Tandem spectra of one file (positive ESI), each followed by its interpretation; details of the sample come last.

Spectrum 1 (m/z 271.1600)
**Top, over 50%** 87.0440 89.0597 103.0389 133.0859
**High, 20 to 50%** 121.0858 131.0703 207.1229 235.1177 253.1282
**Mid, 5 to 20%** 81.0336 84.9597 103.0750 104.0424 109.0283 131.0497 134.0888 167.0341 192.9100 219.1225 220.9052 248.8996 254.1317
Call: No confident formula. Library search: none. RT 0.9 min.

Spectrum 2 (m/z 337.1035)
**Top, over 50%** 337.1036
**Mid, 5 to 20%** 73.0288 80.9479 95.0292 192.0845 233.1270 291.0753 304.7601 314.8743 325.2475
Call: Ion formula C18H18NaO5+; adduct and structure open. Another ion of the same compound would help confirm this. RT 1.0 min.

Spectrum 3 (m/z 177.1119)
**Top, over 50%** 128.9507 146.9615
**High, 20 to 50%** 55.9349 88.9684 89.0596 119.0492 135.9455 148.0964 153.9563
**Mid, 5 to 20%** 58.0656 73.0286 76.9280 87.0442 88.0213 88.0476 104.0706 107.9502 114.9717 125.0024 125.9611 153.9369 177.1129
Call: Reads as inorganic or metal-containing ion. RT 1.8 min.

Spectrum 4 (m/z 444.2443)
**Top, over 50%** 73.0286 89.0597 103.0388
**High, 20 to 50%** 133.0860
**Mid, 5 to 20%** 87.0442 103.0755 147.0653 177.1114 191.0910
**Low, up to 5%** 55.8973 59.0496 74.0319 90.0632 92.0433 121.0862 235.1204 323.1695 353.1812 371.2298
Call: Best ion formula, uncertain: C18H38NO11+. RT 1.8 min.
Peak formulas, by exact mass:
- 323.1695: C14H27O8+
- 191.0910: C8H15O5+
- 177.1114: C8H17O4+
- 147.0653: C6H11O4+
- 103.0755: C5H11O2+
- 103.0388: C4H7O3+
- 89.0597: C4H9O2+
- 87.0442: C4H7O2+
- 73.0286: C3H5O2+

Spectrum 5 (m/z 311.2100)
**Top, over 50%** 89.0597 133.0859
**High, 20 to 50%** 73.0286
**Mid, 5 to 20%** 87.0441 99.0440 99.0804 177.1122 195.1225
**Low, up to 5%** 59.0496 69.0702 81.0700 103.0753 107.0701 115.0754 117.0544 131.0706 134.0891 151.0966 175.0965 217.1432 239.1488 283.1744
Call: By mass alone: 99.0804 C6H11O+, 99.0440 C5H7O2+, 89.0597 C4H9O2+, 87.0441 C4H7O2+, 73.0286 C3H5O2+. No confident formula. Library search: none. RT 1.9 min.

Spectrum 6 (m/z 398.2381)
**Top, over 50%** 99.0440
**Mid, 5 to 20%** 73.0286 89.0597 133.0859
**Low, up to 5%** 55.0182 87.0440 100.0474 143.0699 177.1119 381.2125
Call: Best ion formula, uncertain: C17H36NO9+. Another ion of the same compound would help confirm this. RT 2.3 min.
Peak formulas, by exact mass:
- 99.0440: C5H7O2+
- 89.0597: C4H9O2+
- 73.0286: C3H5O2+

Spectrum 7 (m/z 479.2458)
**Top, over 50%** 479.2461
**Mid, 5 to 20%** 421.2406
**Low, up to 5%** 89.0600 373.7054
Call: Likely formula C20H40O11 ([M+Na]+, ion C20H40NaO11+). Another ion of the same compound would help confirm this. RT 2.3 min.
Peak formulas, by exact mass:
- 479.2461: C20H40NaO11+ (precursor)
- 421.2406: C18H38NaO9+ loss of C2H2O2
- 89.0600: C4H9O2+

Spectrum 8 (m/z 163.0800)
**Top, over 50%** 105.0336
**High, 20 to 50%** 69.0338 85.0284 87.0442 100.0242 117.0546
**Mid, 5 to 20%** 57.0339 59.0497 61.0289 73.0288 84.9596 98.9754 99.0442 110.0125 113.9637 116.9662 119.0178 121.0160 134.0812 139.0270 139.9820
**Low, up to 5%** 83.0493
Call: By mass alone: 87.0442 C4H7O2+, 73.0288 C3H5O2+, 61.0289 C2H5O2+, 59.0497 C3H7O+, 57.0339 C3H5O+. No confident formula. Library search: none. RT 3.8 min.

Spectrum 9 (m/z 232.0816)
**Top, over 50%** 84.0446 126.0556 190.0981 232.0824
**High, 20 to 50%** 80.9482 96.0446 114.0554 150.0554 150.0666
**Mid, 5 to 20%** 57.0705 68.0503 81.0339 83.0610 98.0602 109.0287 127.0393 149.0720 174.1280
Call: By mass alone: 127.0393 C6H7O3+, 126.0556 C6H8NO2+, 114.0554 C5H8NO2+, 109.0287 C6H5O2+, 98.0602 C5H8NO+, 96.0446 C5H6NO+, 84.0446 C4H6NO+, 83.0610 C4H7N2+, 81.0339 C5H5O+, 57.0705 C4H9+. No confident formula. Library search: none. RT 4.9 min.

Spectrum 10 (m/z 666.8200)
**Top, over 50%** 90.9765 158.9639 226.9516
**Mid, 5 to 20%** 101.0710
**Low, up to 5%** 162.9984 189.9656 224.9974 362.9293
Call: Reads as inorganic or metal-containing ion. RT 7.5 min.

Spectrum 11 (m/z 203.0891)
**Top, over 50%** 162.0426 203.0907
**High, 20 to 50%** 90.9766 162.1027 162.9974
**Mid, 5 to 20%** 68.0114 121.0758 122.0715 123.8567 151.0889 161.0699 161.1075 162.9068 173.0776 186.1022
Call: By mass alone: 121.0758 C7H9N2+. No confident formula. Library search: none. RT 7.6 min.

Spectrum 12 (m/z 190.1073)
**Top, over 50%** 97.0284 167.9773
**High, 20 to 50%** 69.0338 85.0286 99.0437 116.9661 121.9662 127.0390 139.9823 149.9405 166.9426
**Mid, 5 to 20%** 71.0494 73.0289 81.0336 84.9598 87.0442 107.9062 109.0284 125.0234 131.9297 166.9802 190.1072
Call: Best ion formula, uncertain: C8H16NO4+. This spectrum alone may not be enough to confirm it. Some main peaks are unassigned, so the spectrum may be mixed. RT 9.2 min.

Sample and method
Source given for the study: environmental samples
MS platform: Q Exactive
Preparation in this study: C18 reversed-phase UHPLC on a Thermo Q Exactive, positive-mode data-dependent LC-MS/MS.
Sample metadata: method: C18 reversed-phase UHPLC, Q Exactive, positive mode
Data set: EMP 500 Metabolomics
